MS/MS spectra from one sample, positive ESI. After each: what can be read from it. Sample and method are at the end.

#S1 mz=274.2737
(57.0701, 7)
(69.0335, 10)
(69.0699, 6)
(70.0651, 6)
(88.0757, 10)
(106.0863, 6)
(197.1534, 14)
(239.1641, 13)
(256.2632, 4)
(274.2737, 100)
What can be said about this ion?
Ion formula probably C16H36NO2+. Retention time: 218 s.
Peaks:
57.0701 = C4H9+
69.0335 = C4H5O+
69.0699 = C5H9+
256.2632 = C16H34NO+ (loss of H2O)
274.2737 = C16H36NO2+ precursor

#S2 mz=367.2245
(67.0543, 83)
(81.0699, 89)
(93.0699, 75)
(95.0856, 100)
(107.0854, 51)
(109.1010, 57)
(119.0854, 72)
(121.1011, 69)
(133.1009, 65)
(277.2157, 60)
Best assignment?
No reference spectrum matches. Candidate ion formulas, none certain: C17H36O6P+, score 0.32; C22H32NaO3+, score 0.13. Small ions: 133.1009 C10H13+, 119.0854 C9H11+, 109.1010 C8H13+, 107.0854 C8H11+, 95.0856 C7H11+, 93.0699 C7H9+, 81.0699 C6H9+, 67.0543 C5H7+. Retention time: 219 s.

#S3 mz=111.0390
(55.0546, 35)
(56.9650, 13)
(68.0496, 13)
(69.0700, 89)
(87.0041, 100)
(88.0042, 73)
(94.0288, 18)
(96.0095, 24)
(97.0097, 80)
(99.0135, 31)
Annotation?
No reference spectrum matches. Formula: undetermined. Retention time: 224 s.

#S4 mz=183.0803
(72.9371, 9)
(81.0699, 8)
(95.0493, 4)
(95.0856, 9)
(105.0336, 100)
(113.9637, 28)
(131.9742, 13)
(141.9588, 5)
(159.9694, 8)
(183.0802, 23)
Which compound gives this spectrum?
[M+H]+ of C13H10O, probably Benzophenone, O=C(c1ccccc1)c1ccccc1. Retention time: 225 s.
Peaks:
95.0493 = C6H7O+ (loss of C7H4)
105.0336 = C7H5O+ benzoyl
183.0802 = C13H11O+ precursor
Possible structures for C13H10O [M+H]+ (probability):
Benzophenone, O=C(c1ccccc1)c1ccccc1: 0.72
C=C1C=CC=C1C(=O)c1ccccc1 (in silico): 0.04
something else: 0.24

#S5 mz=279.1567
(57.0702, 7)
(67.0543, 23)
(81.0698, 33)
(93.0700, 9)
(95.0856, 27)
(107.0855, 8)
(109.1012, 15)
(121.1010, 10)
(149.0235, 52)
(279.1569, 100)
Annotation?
Ion formula probably C14H24NaO4+. Retention time: 226 s.
Peaks:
57.0702 = C4H9+
67.0543 = C5H7+
81.0698 = C6H9+
93.0700 = C7H9+
95.0856 = C7H11+
107.0855 = C8H11+
109.1012 = C8H13+
279.1569 = C14H24NaO4+ precursor

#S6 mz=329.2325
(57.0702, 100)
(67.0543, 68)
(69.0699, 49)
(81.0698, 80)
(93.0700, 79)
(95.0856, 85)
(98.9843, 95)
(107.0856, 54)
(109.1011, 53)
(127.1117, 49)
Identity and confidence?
Ion formula probably C18H33O5+. Retention time: 227 s.
Peaks:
57.0702 = C4H9+
67.0543 = C5H7+
69.0699 = C5H9+
81.0698 = C6H9+
93.0700 = C7H9+
95.0856 = C7H11+
107.0856 = C8H11+
109.1011 = C8H13+
127.1117 = C8H15O+

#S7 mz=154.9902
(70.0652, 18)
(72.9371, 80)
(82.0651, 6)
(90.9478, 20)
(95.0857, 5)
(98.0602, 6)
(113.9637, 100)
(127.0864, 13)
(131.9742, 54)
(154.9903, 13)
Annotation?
Reads as inorganic or metal-containing ion. Retention time: 229 s.

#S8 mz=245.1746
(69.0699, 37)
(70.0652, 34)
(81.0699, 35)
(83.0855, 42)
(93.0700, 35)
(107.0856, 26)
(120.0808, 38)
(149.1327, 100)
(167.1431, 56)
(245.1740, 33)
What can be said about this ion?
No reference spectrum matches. Formula: undetermined. Small ions: 120.0808 C8H10N+, 83.0855 C6H11+, 81.0699 C6H9+, 70.0652 C4H8N+, 69.0699 C5H9+. Possible markers: 120.0808 (phenylalanine immonium), 70.0652 (proline immonium). Retention time: 229 s.

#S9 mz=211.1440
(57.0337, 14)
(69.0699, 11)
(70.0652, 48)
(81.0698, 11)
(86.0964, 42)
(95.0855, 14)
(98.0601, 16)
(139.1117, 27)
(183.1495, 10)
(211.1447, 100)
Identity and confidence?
Tentatively Cyclo(proline-leucine), CC(C)CC1NC(=O)C2CCCN2C1=O or a related isomer (C11H18N2O2, [M+H]+). Retention time: 231 s.
Peaks:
57.0337 = C3H5O+
69.0699 = C5H9+
70.0652 = C4H8N+
81.0698 = C6H9+
86.0964 = C5H12N+
95.0855 = C7H11+
98.0601 = C5H8NO+
139.1117 = C9H15O+ (loss of C2H4N2O)
183.1495 = C10H19N2O+ (loss of CO)
211.1447 = C11H19N2O2+ precursor
Possible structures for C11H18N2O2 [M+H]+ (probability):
Cyclo(proline-leucine), CC(C)CC1NC(=O)C2CCCN2C1=O: 0.66
something else: 0.34

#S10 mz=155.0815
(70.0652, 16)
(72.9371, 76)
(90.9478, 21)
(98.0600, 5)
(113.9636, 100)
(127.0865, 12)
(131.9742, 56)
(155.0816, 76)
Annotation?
The ion is C7H11N2O2+. Some main peaks are unassigned, so the spectrum may be mixed. Retention time: 231 s.

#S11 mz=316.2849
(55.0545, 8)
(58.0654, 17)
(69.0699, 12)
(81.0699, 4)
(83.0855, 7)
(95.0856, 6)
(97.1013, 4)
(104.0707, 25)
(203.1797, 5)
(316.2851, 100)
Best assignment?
Ion formula probably C18H38NO3+. Retention time: 233 s.
Peaks:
55.0545 = C4H7+
58.0654 = C3H8N+
69.0699 = C5H9+
81.0699 = C6H9+
83.0855 = C6H11+
95.0856 = C7H11+
97.1013 = C7H13+
104.0707 = C4H10NO2+
203.1797 = C15H23+
316.2851 = C18H38NO3+ precursor

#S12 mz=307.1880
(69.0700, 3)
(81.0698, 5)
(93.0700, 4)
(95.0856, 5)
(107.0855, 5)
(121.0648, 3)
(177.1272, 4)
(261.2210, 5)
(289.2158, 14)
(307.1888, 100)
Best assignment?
Ion C16H28NaO4+, likely [M+Na]+ of C16H28O4; structure open. Another ion of the same compound would help confirm this. Retention time: 234 s.
Peaks:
69.0700 = C5H9+
81.0698 = C6H9+
93.0700 = C7H9+
95.0856 = C7H11+
107.0855 = C8H11+
121.0648 = C8H9O+
177.1272 = C12H17O+
307.1888 = C16H28NaO4+ precursor

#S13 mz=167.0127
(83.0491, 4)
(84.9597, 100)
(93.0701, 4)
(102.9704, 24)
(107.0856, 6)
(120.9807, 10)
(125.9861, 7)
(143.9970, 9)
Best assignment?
Reads as inorganic or metal-containing ion. Retention time: 235 s.

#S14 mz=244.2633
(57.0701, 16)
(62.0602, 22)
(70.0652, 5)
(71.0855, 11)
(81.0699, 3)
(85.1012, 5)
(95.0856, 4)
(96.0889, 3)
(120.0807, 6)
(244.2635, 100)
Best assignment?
Ion C15H34NO+, likely [M+H]+ of C15H33NO; structure open. Retention time: 235 s.
Peaks:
57.0701 = C4H9+
62.0602 = C2H8NO+
70.0652 = C4H8N+
71.0855 = C5H11+
81.0699 = C6H9+
85.1012 = C6H13+
95.0856 = C7H11+
244.2635 = C15H34NO+ precursor

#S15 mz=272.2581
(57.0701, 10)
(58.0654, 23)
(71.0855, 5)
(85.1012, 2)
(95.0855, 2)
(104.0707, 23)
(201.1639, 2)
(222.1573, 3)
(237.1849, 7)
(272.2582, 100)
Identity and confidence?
[M+H]+ of C16H33NO2; probably 2-(Dodecyldimethylammonio)acetate, CCCCCCCCCCCC[N+](C)(C)CC(=O)[O-] or a near isomer. Retention time: 236 s.
Peaks:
57.0701 = C4H9+
58.0654 = C3H8N+
71.0855 = C5H11+
85.1012 = C6H13+
95.0855 = C7H11+
104.0707 = C4H10NO2+
272.2582 = C16H34NO2+ precursor
Possible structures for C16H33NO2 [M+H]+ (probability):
2-(Dodecyldimethylammonio)acetate, CCCCCCCCCCCC[N+](C)(C)CC(=O)[O-]: 0.80
something else: 0.20

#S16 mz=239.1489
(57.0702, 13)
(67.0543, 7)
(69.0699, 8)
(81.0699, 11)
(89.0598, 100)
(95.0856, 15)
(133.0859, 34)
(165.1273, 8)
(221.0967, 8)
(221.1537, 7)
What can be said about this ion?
[M+H]+ of C10H22O6, probably pentaethylene glycol, OCCOCCOCCOCCOCCO. Retention time: 236 s.
Peaks:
57.0702 = C4H9+
67.0543 = C5H7+
69.0699 = C5H9+
81.0699 = C6H9+
89.0598 = C4H9O2+ (*CCOCCO)
95.0856 = C7H11+
133.0859 = C6H13O3+ (*CCOCCOCCO)
Possible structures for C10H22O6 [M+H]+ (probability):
pentaethylene glycol, OCCOCCOCCOCCOCCO: 0.76
something else: 0.24

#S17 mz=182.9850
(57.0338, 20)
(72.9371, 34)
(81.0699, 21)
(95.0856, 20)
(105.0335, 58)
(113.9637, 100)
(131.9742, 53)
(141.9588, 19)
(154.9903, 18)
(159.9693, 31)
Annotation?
Reads as inorganic or metal-containing ion. A better scan would help confirm this. Retention time: 236 s.

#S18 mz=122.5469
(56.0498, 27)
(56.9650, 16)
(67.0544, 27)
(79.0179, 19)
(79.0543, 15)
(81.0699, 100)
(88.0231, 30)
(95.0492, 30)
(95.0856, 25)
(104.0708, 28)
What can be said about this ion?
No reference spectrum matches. Formula: undetermined. Retention time: 239 s.

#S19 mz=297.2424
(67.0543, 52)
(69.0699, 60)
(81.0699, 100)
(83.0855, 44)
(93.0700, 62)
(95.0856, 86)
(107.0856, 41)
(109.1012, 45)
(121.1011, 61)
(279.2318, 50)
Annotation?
Tentatively the lipid FA 18:1;O2 (C18H34O4, [M+H-H2O]+). Retention time: 240 s.
Peaks:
67.0543 = C5H7+
69.0699 = C5H9+
81.0699 = C6H9+
83.0855 = C6H11+
93.0700 = C7H9+
95.0856 = C7H11+
107.0856 = C8H11+
109.1012 = C8H13+
279.2318 = C18H31O2+ (loss of H2O)

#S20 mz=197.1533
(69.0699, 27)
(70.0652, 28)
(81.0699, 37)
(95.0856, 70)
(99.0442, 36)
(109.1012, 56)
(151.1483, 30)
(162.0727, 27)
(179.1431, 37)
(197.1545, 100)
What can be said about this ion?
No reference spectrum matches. Formula: undetermined. Mass differences fit H2O to 179.1431, CH2O2 to 151.1483. Small ions: 151.1483 C11H19+, 109.1012 C8H13+, 99.0442 C5H7O2+, 95.0856 C7H11+, 81.0699 C6H9+, 69.0699 C5H9+. Retention time: 241 s.

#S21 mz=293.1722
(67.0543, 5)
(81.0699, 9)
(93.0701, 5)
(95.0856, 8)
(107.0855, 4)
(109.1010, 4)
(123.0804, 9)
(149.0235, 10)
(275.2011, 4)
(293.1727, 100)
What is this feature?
Ion formula probably C15H26NaO4+. Retention time: 241 s.
Peaks:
67.0543 = C5H7+
81.0699 = C6H9+
93.0701 = C7H9+
95.0856 = C7H11+
107.0855 = C8H11+
109.1010 = C8H13+
123.0804 = C8H11O+
293.1727 = C15H26NaO4+ precursor

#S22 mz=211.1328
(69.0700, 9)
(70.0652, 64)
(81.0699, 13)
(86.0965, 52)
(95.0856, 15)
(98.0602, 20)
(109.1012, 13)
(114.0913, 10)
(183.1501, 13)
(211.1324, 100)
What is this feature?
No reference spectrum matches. Formula: undetermined. Small ions: 109.1012 C8H13+, 95.0856 C7H11+, 86.0965 C5H12N+, 81.0699 C6H9+, 69.0700 C5H9+. Possible markers: 86.0965 (leucine or isoleucine immonium). Retention time: 242 s.

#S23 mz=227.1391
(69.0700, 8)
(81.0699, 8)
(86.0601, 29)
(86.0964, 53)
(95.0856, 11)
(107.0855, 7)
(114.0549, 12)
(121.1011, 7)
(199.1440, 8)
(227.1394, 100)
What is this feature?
Tentatively cyclo(L-Leu-L-4-Hyp), CC(C)CC1NC(=O)C2CC(O)CN2C1=O or a related isomer (C11H18N2O3, [M+H]+). Likely class: Carboxylic acids and derivatives. Retention time: 248 s.
Peaks:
69.0700 = C5H9+
81.0699 = C6H9+
86.0601 = C4H8NO+
86.0964 = C5H12N+
95.0856 = C7H11+
107.0855 = C8H11+
114.0549 = C5H8NO2+
199.1440 = C10H19N2O2+ (loss of CO)
227.1394 = C11H19N2O3+ precursor
Possible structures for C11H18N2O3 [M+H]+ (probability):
cyclo(L-Leu-L-4-Hyp), CC(C)CC1NC(=O)C2CC(O)CN2C1=O: 0.10
CC(C)CC1NC(=O)C2C(O)CCN2C1=O: 0.06
CCC(C)C1NC(=O)C2CC(O)CN2C1=O: 0.05
CCC(C)C1NC(=O)C2C(O)CCN2C1=O: 0.05
something else: 0.74

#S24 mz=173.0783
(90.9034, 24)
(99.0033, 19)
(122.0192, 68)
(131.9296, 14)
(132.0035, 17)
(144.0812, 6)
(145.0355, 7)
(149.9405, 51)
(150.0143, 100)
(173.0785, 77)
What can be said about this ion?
Ion formula probably C6H14NaO4+. This spectrum alone may not be enough to confirm it. Some main peaks are unassigned, so the spectrum may be mixed. Retention time: 251 s.

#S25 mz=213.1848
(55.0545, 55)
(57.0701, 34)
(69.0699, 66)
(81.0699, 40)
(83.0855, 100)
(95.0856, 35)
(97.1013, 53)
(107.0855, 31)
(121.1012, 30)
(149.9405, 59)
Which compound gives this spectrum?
Ion C13H25O2+, likely [M+H]+ of C13H24O2; structure open. Retention time: 252 s.
Peaks:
55.0545 = C4H7+
57.0701 = C4H9+
69.0699 = C5H9+
81.0699 = C6H9+
83.0855 = C6H11+
95.0856 = C7H11+
97.1013 = C7H13+
107.0855 = C8H11+

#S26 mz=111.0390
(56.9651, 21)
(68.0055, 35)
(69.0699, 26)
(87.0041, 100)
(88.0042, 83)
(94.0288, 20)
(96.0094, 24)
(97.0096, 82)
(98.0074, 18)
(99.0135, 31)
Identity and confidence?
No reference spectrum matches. Formula: undetermined. Retention time: 255 s.

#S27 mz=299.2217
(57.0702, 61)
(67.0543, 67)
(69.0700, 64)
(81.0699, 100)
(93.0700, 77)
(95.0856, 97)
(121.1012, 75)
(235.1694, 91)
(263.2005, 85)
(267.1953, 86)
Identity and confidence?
Tentatively the lipid FA 16:2;O2 methyl ester (C17H30O4, [M+H]+). Retention time: 258 s.
Peaks:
57.0702 = C4H9+
67.0543 = C5H7+
69.0700 = C5H9+
81.0699 = C6H9+
93.0700 = C7H9+
95.0856 = C7H11+
235.1694 = C15H23O2+ (loss of C2H8O2)
263.2005 = C17H27O2+ (loss of 2 H2O)
267.1953 = C16H27O3+ (loss of CH4O)

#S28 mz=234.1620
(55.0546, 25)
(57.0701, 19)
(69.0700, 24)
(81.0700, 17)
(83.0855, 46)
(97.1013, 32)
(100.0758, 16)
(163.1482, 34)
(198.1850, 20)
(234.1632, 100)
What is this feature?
Ion formula probably C12H25ClNO+. Retention time: 258 s.
Peaks:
55.0546 = C4H7+
57.0701 = C4H9+
69.0700 = C5H9+
81.0700 = C6H9+
83.0855 = C6H11+
97.1013 = C7H13+
100.0758 = C5H10NO+
198.1850 = C12H24NO+ (loss of HCl)
234.1632 = C12H25ClNO+ precursor
Possible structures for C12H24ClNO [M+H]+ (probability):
12-chlorododecanamide, NC(=O)CCCCCCCCCCCCl: 0.37
something else: 0.63

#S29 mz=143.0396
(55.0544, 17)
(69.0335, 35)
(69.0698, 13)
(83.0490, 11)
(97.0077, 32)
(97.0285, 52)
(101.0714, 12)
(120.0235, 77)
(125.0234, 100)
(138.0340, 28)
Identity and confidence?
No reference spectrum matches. Formula: undetermined. Small ions: 69.0698 C5H9+, 69.0335 C4H5O+. Retention time: 258 s.

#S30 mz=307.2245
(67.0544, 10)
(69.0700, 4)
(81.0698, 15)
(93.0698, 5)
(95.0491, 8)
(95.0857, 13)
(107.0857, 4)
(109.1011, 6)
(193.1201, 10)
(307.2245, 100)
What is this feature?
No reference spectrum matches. Formula: undetermined. Small ions: 109.1011 C8H13+, 107.0857 C8H11+, 95.0857 C7H11+, 93.0698 C7H9+, 81.0698 C6H9+, 69.0700 C5H9+, 67.0544 C5H7+. Retention time: 261 s.

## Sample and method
Source given for the study: community of bacterial strains
MS platform: Q Exactive Plus
Extract: ethyl acetate
Material: bacterial culture ethyl acetate extract
Method: Q Exactive Plus, C18, positive mode
Setting: sponge inner cup
Medium: marine broth
Project: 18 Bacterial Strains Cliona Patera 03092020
